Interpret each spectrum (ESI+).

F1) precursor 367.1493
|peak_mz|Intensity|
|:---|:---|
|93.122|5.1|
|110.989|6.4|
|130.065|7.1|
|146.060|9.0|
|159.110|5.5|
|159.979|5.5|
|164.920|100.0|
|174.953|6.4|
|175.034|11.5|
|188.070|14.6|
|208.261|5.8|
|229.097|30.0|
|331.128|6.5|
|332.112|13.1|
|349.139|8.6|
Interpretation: Ion formula C17H23N2O7+; adduct and structure open. Much of the strong signal is not assigned to this ion. Elutes at 1.0 min.

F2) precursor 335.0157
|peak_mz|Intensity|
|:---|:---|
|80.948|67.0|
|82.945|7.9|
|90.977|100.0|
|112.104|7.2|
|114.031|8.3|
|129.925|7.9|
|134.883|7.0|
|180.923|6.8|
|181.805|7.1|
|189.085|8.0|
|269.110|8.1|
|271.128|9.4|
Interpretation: Reads as inorganic or metal-containing ion. Elutes at 4.1 min.

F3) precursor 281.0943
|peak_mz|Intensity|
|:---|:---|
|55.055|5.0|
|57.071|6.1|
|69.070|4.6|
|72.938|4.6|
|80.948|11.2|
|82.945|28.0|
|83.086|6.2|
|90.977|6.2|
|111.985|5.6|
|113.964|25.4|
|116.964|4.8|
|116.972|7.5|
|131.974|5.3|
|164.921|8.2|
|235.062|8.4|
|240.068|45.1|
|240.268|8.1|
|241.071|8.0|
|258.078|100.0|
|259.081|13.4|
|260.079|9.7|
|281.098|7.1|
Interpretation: Likely iron adduct ion: FeC12H21N2O2+. Elutes at 4.1 min.

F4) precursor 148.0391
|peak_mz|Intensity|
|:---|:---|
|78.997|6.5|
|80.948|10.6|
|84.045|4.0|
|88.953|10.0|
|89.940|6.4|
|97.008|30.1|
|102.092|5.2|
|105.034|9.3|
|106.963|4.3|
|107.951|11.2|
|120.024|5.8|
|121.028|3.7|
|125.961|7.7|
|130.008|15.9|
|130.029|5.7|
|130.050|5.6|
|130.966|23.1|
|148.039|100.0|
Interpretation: C8H6NO2+; most likely C8H5NO2 as [M+H]+. No structure assigned. Elutes at 2.1 min.

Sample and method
Organism: Homo sapiens
Acquired on: Q Exactive
Material: blood plasma
Title: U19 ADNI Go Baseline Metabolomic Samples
Keywords: plasma
